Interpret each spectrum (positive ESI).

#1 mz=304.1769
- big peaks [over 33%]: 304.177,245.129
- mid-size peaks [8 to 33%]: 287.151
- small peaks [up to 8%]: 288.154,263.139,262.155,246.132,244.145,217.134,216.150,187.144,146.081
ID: Likely formula C15H21N5O2 ([M+H]+, ion C15H22N5O2+). Confidence 0.79. Elutes at 1.3 min.
Fragment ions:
  m/z 217.134 C13H17N2O+ (C2H5N3O lost)
  m/z 244.145 C14H18N3O+ (CH4N2O lost)
  m/z 245.129 C14H17N2O2+ (CH5N3 lost)
  m/z 287.151 C15H19N4O2+ (NH3 lost)
  m/z 304.177 precursor
Structure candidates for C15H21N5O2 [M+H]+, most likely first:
  N=C(N)NCCCC1NC(=O)C(Cc2ccccc2)NC1=O, p=46%
  other, p=54%

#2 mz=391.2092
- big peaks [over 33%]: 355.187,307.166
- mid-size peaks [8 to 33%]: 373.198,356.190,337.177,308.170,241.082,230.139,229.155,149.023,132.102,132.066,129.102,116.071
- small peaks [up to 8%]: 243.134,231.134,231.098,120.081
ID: Ion formula probably C17H31N2O8+. Confidence 0.76. Elutes at 1.3 min.
Fragment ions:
  m/z 116.071 C5H10NO2+
  m/z 132.066 C5H10NO3+
  m/z 132.102 C6H14NO2+
  m/z 149.023 C8H5O3+
  m/z 229.155 C11H21N2O3+ (C6H10O5 lost)
  m/z 230.139 C11H20NO4+ (C6H11NO4 lost)
  m/z 231.098 C9H15N2O5+ (C8H16O3 lost)
  m/z 231.134 C10H19N2O4+ (C7H12O4 lost)
  m/z 243.134 C11H19N2O4+ (C6H12O4 lost)
  m/z 307.166 C16H23N2O4+ (CH8O4 lost)
  m/z 337.177 C17H25N2O5+ (3 H2O lost)
  m/z 355.187 C17H27N2O6+ (2 H2O lost)
  m/z 373.198 C17H29N2O7+ (H2O lost)

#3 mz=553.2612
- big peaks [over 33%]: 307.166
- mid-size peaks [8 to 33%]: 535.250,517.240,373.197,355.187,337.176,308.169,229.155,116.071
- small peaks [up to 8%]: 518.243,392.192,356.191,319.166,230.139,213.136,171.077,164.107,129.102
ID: Ion formula probably C23H41N2O13+. Elutes at 1.3 min.

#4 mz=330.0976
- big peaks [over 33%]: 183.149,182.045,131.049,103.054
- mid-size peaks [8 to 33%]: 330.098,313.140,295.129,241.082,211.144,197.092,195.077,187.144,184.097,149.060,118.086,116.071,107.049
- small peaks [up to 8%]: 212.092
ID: Ion formula probably C17H16NO6+. Confidence 0.70. Elutes at 1.4 min.
Fragment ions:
  m/z 103.054 C8H7+
  m/z 107.049 C7H7O+
  m/z 116.071 C5H10NO2+
  m/z 131.049 C9H7O+ (C8H9NO5 lost)
  m/z 149.060 C9H9O2+ (C8H7NO4 lost)
  m/z 182.045 C8H8NO4+ (C9H8O2 lost)
  m/z 330.098 precursor

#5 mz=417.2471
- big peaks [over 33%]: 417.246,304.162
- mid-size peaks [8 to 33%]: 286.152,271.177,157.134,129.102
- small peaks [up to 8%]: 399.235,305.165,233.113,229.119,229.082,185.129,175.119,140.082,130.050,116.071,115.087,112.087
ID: Ion formula probably C17H33N6O6+. Confidence 0.76. Elutes at 1.4 min.
Fragment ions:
  m/z 112.087 C5H10N3+
  m/z 115.087 C5H11N2O+
  m/z 116.071 C5H10NO2+
  m/z 130.050 C5H8NO3+
  m/z 140.082 C6H10N3O+
  m/z 157.134 C8H17N2O+
  m/z 175.119 C6H15N4O2+
  m/z 185.129 C9H17N2O2+
  m/z 229.082 C9H13N2O5+ (C8H20N4O lost)
  m/z 229.119 C10H17N2O4+ (C7H16N4O2 lost)
  m/z 233.113 C9H17N2O5+ (C8H16N4O lost)
  m/z 271.177 C12H23N4O3+ (C5H10N2O3 lost)
  m/z 286.152 C11H20N5O4+ (C6H13NO2 lost)
  m/z 304.162 C11H22N5O5+ (C6H11NO lost)
  m/z 399.235 C17H31N6O5+ (H2O lost)
  m/z 417.246 precursor

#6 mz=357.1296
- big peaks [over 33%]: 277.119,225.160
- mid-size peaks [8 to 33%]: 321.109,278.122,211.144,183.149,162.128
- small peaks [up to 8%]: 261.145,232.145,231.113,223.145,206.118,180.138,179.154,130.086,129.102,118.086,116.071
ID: Precursor loses 2 H2O to 321.109. Formula candidates: C15H21N2O8+ (86% of fragment height). The first would be C15H20N2O8 as [M+H]+. If C15H21N2O8+: assigned ions: 321.109 C15H17N2O6+, 277.119 C14H17N2O4+, 225.160 C12H21N2O2+, 211.144 C11H19N2O2+, 162.128 C11H16N+, 130.086 C6H12NO2+, 118.086 C5H12NO2+. Elutes at 1.4 min.

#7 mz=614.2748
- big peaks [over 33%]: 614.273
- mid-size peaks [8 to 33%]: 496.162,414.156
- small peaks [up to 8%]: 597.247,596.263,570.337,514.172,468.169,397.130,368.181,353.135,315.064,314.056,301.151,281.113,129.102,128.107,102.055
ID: Precursor loses NH3 to 597.247. By mass alone: 128.107 C7H14NO+, 102.055 C4H8NO2+. Elutes at 1.4 min.

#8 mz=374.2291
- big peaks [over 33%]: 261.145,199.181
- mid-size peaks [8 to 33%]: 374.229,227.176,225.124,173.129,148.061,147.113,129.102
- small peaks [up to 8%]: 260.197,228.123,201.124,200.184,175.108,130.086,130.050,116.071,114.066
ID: Tentatively Leu-Ile-Glu, CCC(C)C(NC(=O)C(N)CC(C)C)C(=O)NC(CCC(=O)O)C(=O)O or a related isomer (C17H31N3O6, [M+H]+). Confidence 0.52. Elutes at 1.4 min.
Fragment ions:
  m/z 130.086 C6H12NO2+
  m/z 147.113 C6H15N2O2+
  m/z 148.061 C5H10NO4+
  m/z 173.129 C8H17N2O2+
  m/z 175.108 C7H15N2O3+ (C10H17NO3 lost)
  m/z 199.181 C11H23N2O+ (C6H9NO5 lost)
  m/z 201.124 C9H17N2O3+ (C8H15NO3 lost)
  m/z 225.124 C11H17N2O3+ (C6H15NO3 lost)
  m/z 227.176 C12H23N2O2+ (C5H9NO4 lost)
  m/z 261.145 C11H21N2O5+ (C6H11NO lost)
  m/z 374.229 precursor
Structure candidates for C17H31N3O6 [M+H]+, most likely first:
  Leu-Leu-Glu, CC(C)CC(N)C(=O)NC(CC(C)C)C(=O)NC(CCC(=O)O)C(=O)O, p=15%
  Ile-Ile-Glu, CCC(C)C(N)C(=O)NC(C(=O)NC(CCC(=O)O)C(=O)O)C(C)CC, p=6%
  Ile-Leu-Glu, CCC(C)C(N)C(=O)NC(CC(C)C)C(=O)NC(CCC(=O)O)C(=O)O, p=4%
  Leu-Ile-Glu, CCC(C)C(NC(=O)C(N)CC(C)C)C(=O)NC(CCC(=O)O)C(=O)O, p=3%
  other, p=72%

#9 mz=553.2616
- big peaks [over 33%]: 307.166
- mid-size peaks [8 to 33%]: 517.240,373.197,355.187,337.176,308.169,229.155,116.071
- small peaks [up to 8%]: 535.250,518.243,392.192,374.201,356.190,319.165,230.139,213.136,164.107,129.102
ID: Ion formula probably C23H41N2O13+. Elutes at 1.4 min.

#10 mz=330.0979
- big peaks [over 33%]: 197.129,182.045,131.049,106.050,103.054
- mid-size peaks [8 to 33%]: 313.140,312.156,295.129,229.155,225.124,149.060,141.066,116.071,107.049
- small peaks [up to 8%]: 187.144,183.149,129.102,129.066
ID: Ion formula probably C17H16NO6+. Confidence 0.70. Elutes at 1.5 min.
Fragment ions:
  m/z 103.054 C8H7+
  m/z 106.050 C3H8NO3+
  m/z 107.049 C7H7O+
  m/z 116.071 C5H10NO2+
  m/z 131.049 C9H7O+ (C8H9NO5 lost)
  m/z 149.060 C9H9O2+ (C8H7NO4 lost)
  m/z 182.045 C8H8NO4+ (C9H8O2 lost)

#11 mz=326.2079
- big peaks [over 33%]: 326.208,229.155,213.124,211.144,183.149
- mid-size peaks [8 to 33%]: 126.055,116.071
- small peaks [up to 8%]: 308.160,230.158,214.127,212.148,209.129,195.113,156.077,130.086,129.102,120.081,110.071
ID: Tentatively Pro-Pro-Ile, CCC(C)C(NC(=O)C1CCCN1C(=O)C1CCCN1)C(=O)O or a related isomer (C16H27N3O4, [M+H]+). Class: Polypeptides. Confidence 0.51. Elutes at 1.5 min.
Fragment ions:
  m/z 110.071 C5H8N3+
  m/z 116.071 C5H10NO2+
  m/z 126.055 C6H8NO2+
  m/z 156.077 C6H10N3O2+ (C10H18O2 lost)
  m/z 183.149 C10H19N2O+ (C6H9NO3 lost)
  m/z 195.113 C10H15N2O2+ (C6H13NO2 lost)
  m/z 209.129 C11H17N2O2+ (C5H11NO2 lost)
  m/z 211.144 C11H19N2O2+ (C5H9NO2 lost)
  m/z 213.124 C10H17N2O3+ (C6H11NO lost)
  m/z 229.155 C11H21N2O3+ (C5H7NO lost)
  m/z 326.208 precursor
Structure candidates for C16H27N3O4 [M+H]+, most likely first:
  Pro-Ile-Pro, CCC(C)C(NC(=O)C1CCCN1)C(=O)N1CCCC1C(=O)O, p=20%
  Pro-Pro-Ile, CCC(C)C(NC(=O)C1CCCN1C(=O)C1CCCN1)C(=O)O, p=11%
  Pro-Leu-Pro, CC(C)CC(NC(=O)C1CCCN1)C(=O)N1CCCC1C(=O)O, p=8%
  Pro-Pro-Leu, CC(C)CC(NC(=O)C1CCCN1C(=O)C1CCCN1)C(=O)O, p=5%
  other, p=56%

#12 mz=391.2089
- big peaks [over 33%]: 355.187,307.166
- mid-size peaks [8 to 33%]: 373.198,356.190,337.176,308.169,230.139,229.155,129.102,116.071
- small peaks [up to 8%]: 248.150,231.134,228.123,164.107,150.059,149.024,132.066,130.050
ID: Ion formula probably C17H31N2O8+. Confidence 0.76. Elutes at 1.5 min.
Fragment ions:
  m/z 116.071 C5H10NO2+
  m/z 130.050 C5H8NO3+
  m/z 132.066 C5H10NO3+
  m/z 149.024 C8H5O3+
  m/z 228.123 C11H18NO4+ (C6H13NO4 lost)
  m/z 229.155 C11H21N2O3+ (C6H10O5 lost)
  m/z 230.139 C11H20NO4+ (C6H11NO4 lost)
  m/z 231.134 C10H19N2O4+ (C7H12O4 lost)
  m/z 307.166 C16H23N2O4+ (CH8O4 lost)
  m/z 337.176 C17H25N2O5+ (3 H2O lost)
  m/z 355.187 C17H27N2O6+ (2 H2O lost)
  m/z 373.198 C17H29N2O7+ (H2O lost)

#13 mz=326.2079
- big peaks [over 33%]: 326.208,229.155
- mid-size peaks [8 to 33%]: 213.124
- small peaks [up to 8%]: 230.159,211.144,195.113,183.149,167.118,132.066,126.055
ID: Tentatively Pro-Pro-Ile, CCC(C)C(NC(=O)C1CCCN1C(=O)C1CCCN1)C(=O)O or a related isomer (C16H27N3O4, [M+H]+). Class: Polypeptides. Confidence 0.51. Elutes at 1.5 min.
Fragment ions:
  m/z 126.055 C6H8NO2+
  m/z 183.149 C10H19N2O+ (C6H9NO3 lost)
  m/z 195.113 C10H15N2O2+ (C6H13NO2 lost)
  m/z 211.144 C11H19N2O2+ (C5H9NO2 lost)
  m/z 213.124 C10H17N2O3+ (C6H11NO lost)
  m/z 229.155 C11H21N2O3+ (C5H7NO lost)
  m/z 326.208 precursor
Structure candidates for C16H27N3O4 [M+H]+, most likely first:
  Pro-Ile-Pro, CCC(C)C(NC(=O)C1CCCN1)C(=O)N1CCCC1C(=O)O, p=20%
  Pro-Pro-Ile, CCC(C)C(NC(=O)C1CCCN1C(=O)C1CCCN1)C(=O)O, p=11%
  Pro-Leu-Pro, CC(C)CC(NC(=O)C1CCCN1)C(=O)N1CCCC1C(=O)O, p=8%
  Pro-Pro-Leu, CC(C)CC(NC(=O)C1CCCN1C(=O)C1CCCN1)C(=O)O, p=5%
  other, p=56%

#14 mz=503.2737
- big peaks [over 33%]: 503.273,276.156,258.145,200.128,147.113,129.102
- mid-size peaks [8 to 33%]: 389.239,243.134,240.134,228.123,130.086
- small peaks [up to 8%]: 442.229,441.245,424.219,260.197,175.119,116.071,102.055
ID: Likely formula C22H38N4O9 ([M+H]+, ion C22H39N4O9+). Confidence 0.87. Elutes at 1.6 min.
Fragment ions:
  m/z 102.055 C4H8NO2+
  m/z 116.071 C5H10NO2+
  m/z 130.086 C6H12NO2+
  m/z 147.113 C6H15N2O2+
  m/z 175.119 C6H15N4O2+
  m/z 200.128 C10H18NO3+
  m/z 228.123 C11H18NO4+
  m/z 240.134 C11H18N3O3+
  m/z 243.134 C11H19N2O4+
  m/z 258.145 C11H20N3O4+
  m/z 260.197 C12H26N3O3+
  m/z 276.156 C11H22N3O5+
  m/z 389.239 C17H33N4O6+ (C5H6O3 lost)
  m/z 424.219 C21H32N2O7+•
  m/z 503.273 precursor

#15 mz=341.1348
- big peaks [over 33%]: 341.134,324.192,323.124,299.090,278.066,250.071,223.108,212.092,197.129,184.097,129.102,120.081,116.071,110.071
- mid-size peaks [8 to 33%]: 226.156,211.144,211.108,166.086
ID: Ion formula probably C15H21N2O7+. Confidence 0.88. Elutes at 1.6 min.
Fragment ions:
  m/z 116.071 C5H10NO2+
  m/z 166.086 C9H12NO2+ (C6H9NO5 lost)
  m/z 184.097 C9H14NO3+ (C6H7NO4 lost)
  m/z 197.129 C10H17N2O2+ (C5H4O5 lost)
  m/z 211.108 C10H15N2O3+ (C5H6O4 lost)
  m/z 211.144 C11H19N2O2+ (C4H2O5 lost)
  m/z 212.092 C10H14NO4+ (C5H7NO3 lost)
  m/z 223.108 C11H15N2O3+ (C4H6O4 lost)
  m/z 250.071 C12H12NO5+ (C3H9NO2 lost)
  m/z 278.066 C13H12NO6+ (C2H9NO lost)
  m/z 323.124 C15H19N2O6+ (H2O lost)
  m/z 341.134 precursor
Structure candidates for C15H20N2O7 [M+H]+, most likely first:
  CCOC(=O)NC(=O)COC(=O)CN1C(=O)C2CCCCC2C1=O, p=16%
  CC1CC(=O)N(OC(=O)CCCCCNC(=O)C=CC(=O)O)C1=O, p=3%
  other, p=81%

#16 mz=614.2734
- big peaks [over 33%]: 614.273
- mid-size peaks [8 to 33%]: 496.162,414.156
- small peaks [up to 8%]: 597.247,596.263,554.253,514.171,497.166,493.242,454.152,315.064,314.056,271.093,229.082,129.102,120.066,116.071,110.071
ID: Precursor loses NH3 to 597.247, H2O to 596.263, C2H4O2 to 554.253. By mass alone: 116.071 C5H10NO2+, 110.071 C5H8N3+. Possible markers: 110.071 (histidine immonium). Formula candidates: C32H36N7O6+ (96% of fragment height). Elutes at 1.6 min.

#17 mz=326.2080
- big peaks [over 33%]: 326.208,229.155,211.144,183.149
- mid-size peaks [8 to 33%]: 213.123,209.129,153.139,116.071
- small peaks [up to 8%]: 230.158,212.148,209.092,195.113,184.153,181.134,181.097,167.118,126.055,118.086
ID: Tentatively Pro-Pro-Ile, CCC(C)C(NC(=O)C1CCCN1C(=O)C1CCCN1)C(=O)O or a related isomer (C16H27N3O4, [M+H]+). Class: Polypeptides. Confidence 0.51. Elutes at 1.6 min.
Fragment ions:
  m/z 116.071 C5H10NO2+
  m/z 126.055 C6H8NO2+
  m/z 153.139 C9H17N2+ (C7H11NO4 lost)
  m/z 181.134 C10H17N2O+ (C6H11NO3 lost)
  m/z 183.149 C10H19N2O+ (C6H9NO3 lost)
  m/z 195.113 C10H15N2O2+ (C6H13NO2 lost)
  m/z 209.129 C11H17N2O2+ (C5H11NO2 lost)
  m/z 211.144 C11H19N2O2+ (C5H9NO2 lost)
  m/z 213.123 C10H17N2O3+ (C6H11NO lost)
  m/z 229.155 C11H21N2O3+ (C5H7NO lost)
  m/z 326.208 precursor
Structure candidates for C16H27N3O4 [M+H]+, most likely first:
  Pro-Ile-Pro, CCC(C)C(NC(=O)C1CCCN1)C(=O)N1CCCC1C(=O)O, p=20%
  Pro-Pro-Ile, CCC(C)C(NC(=O)C1CCCN1C(=O)C1CCCN1)C(=O)O, p=11%
  Pro-Leu-Pro, CC(C)CC(NC(=O)C1CCCN1)C(=O)N1CCCC1C(=O)O, p=8%
  Pro-Pro-Leu, CC(C)CC(NC(=O)C1CCCN1C(=O)C1CCCN1)C(=O)O, p=5%
  other, p=56%

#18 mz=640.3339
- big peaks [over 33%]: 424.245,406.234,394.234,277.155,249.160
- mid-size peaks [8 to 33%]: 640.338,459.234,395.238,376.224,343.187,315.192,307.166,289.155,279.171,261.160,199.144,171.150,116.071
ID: By mass alone: 171.150 C9H19N2O+, 116.071 C5H10NO2+. Formula candidates: C33H46N5O8+ (100% of fragment height). Elutes at 1.7 min.

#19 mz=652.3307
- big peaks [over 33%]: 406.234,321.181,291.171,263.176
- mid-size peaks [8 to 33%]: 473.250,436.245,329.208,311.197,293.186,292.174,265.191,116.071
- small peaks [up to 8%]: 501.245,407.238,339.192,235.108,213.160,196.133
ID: Likely formula C29H45N7O10 ([M+H]+, ion C29H46N7O10+). A better scan would help confirm this. Confidence 0.84. Elutes at 1.7 min.
Fragment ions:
  m/z 116.071 C5H10NO2+
  m/z 196.133 C11H18NO2+
  m/z 213.160 C11H21N2O2+
  m/z 235.108 C12H15N2O3+
  m/z 263.176 C15H23N2O2+
  m/z 265.191 C15H25N2O2+
  m/z 291.171 C16H23N2O3+
  m/z 293.186 C16H25N2O3+
  m/z 311.197 C16H27N2O4+
  m/z 406.234 C21H32N3O5+
  m/z 436.245 C22H34N3O6+

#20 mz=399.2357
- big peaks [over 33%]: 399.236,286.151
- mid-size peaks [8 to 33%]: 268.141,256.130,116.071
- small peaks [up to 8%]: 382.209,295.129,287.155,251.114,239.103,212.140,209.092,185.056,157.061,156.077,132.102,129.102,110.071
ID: Ion formula probably C17H31N6O5+. Confidence 0.64. Elutes at 1.7 min.
Fragment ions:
  m/z 110.071 C5H8N3+
  m/z 116.071 C5H10NO2+
  m/z 132.102 C6H14NO2+
  m/z 156.077 C6H10N3O2+
  m/z 157.061 C6H9N2O3+
  m/z 185.056 C7H9N2O4+
  m/z 209.092 C10H13N2O3+ (C7H18N4O2 lost)
  m/z 212.140 C10H18N3O2+ (C7H13N3O3 lost)
  m/z 239.103 C11H15N2O4+ (C6H16N4O lost)
  m/z 251.114 C11H15N4O3+ (C6H16N2O2 lost)
  m/z 256.130 C11H18N3O4+ (C6H13N3O lost)
  m/z 268.141 C11H18N5O3+ (C6H13NO2 lost)
  m/z 286.151 C11H20N5O4+ (C6H11NO lost)
  m/z 295.129 C14H19N2O5+ (C3H12N4 lost)
  m/z 382.209 C17H28N5O5+ (NH3 lost)
  m/z 399.236 precursor

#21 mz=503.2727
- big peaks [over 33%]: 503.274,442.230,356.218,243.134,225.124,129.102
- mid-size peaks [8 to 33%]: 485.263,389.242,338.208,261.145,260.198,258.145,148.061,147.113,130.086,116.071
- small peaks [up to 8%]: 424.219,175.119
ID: Ion formula probably C22H39N4O9+. Confidence 0.75. Elutes at 1.7 min.
Fragment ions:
  m/z 116.071 C5H10NO2+
  m/z 130.086 C6H12NO2+
  m/z 147.113 C6H15N2O2+
  m/z 148.061 C5H10NO4+
  m/z 175.119 C6H15N4O2+
  m/z 225.124 C11H17N2O3+
  m/z 243.134 C11H19N2O4+
  m/z 258.145 C11H20N3O4+
  m/z 260.198 C12H26N3O3+
  m/z 261.145 C11H21N2O5+
  m/z 338.208 C17H28N3O4+ (C5H11NO5 lost)
  m/z 356.218 C17H30N3O5+ (C5H9NO4 lost)
  m/z 442.230 C21H34N2O8+•
  m/z 503.274 precursor

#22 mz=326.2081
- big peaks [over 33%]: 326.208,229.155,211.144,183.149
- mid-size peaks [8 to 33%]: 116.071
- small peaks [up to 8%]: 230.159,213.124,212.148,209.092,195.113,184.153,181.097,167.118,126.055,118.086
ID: Tentatively Pro-Pro-Ile, CCC(C)C(NC(=O)C1CCCN1C(=O)C1CCCN1)C(=O)O or a related isomer (C16H27N3O4, [M+H]+). Class: Polypeptides. Confidence 0.51. Elutes at 1.7 min.
Fragment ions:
  m/z 116.071 C5H10NO2+
  m/z 118.086 C5H12NO2+
  m/z 126.055 C6H8NO2+
  m/z 181.097 C9H13N2O2+ (C7H15NO2 lost)
  m/z 183.149 C10H19N2O+ (C6H9NO3 lost)
  m/z 195.113 C10H15N2O2+ (C6H13NO2 lost)
  m/z 209.092 C10H13N2O3+ (C6H15NO lost)
  m/z 211.144 C11H19N2O2+ (C5H9NO2 lost)
  m/z 213.124 C10H17N2O3+ (C6H11NO lost)
  m/z 229.155 C11H21N2O3+ (C5H7NO lost)
  m/z 326.208 precursor
Structure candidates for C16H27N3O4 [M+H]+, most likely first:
  Pro-Ile-Pro, CCC(C)C(NC(=O)C1CCCN1)C(=O)N1CCCC1C(=O)O, p=20%
  Pro-Pro-Ile, CCC(C)C(NC(=O)C1CCCN1C(=O)C1CCCN1)C(=O)O, p=11%
  Pro-Leu-Pro, CC(C)CC(NC(=O)C1CCCN1)C(=O)N1CCCC1C(=O)O, p=8%
  Pro-Pro-Leu, CC(C)CC(NC(=O)C1CCCN1C(=O)C1CCCN1)C(=O)O, p=5%
  other, p=56%

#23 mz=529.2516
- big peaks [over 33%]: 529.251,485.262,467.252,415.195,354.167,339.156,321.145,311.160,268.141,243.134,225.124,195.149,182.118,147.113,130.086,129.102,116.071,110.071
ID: Precursor loses CO2 to 485.262. By mass alone: 147.113 C6H15N2O2+, 130.086 C6H12NO2+, 116.071 C5H10NO2+, 110.071 C5H8N3+. Possible markers: 110.071 (histidine immonium). Formula candidates: C23H37N4O10+ (95% of fragment height). Elutes at 1.7 min.

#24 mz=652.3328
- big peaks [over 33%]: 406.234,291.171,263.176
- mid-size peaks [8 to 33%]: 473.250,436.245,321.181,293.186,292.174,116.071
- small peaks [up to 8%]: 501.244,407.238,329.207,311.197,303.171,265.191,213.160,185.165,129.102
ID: Ion formula probably C29H46N7O10+. A better scan would help confirm this. Confidence 0.60. Elutes at 1.8 min.
Fragment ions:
  m/z 116.071 C5H10NO2+
  m/z 185.165 C10H21N2O+
  m/z 213.160 C11H21N2O2+
  m/z 263.176 C15H23N2O2+
  m/z 265.191 C15H25N2O2+
  m/z 291.171 C16H23N2O3+
  m/z 293.186 C16H25N2O3+
  m/z 303.171 C17H23N2O3+
  m/z 406.234 C21H32N3O5+
  m/z 436.245 C22H34N3O6+

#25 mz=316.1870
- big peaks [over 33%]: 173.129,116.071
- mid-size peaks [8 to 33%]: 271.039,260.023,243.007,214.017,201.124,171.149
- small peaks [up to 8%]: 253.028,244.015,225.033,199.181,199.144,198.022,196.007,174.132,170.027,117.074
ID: Tentatively Leu-Ser-Pro, CC(C)CC(N)C(=O)NC(CO)C(=O)N1CCCC1C(=O)O or a related isomer (C14H25N3O5, [M+H]+). Class: Carboxylic acids and derivatives. A better scan would help confirm this. Confidence 0.50. Elutes at 1.8 min.
Fragment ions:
  m/z 116.071 C5H10NO2+
  m/z 171.149 C9H19N2O+ (C5H7NO4 lost)
  m/z 173.129 C8H17N2O2+ (C6H9NO3 lost)
  m/z 201.124 C9H17N2O3+ (C5H9NO2 lost)

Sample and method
Organism: Streptomyces sp. BK674
Mass spectrometer: Q Exactive
Method: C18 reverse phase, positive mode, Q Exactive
Strain: Streptomyces sp. BK674
Extract: methanol-water (1:1)
Material: culture supernatant
Medium: R2A
Project: Populus trees 153 microbial isolates
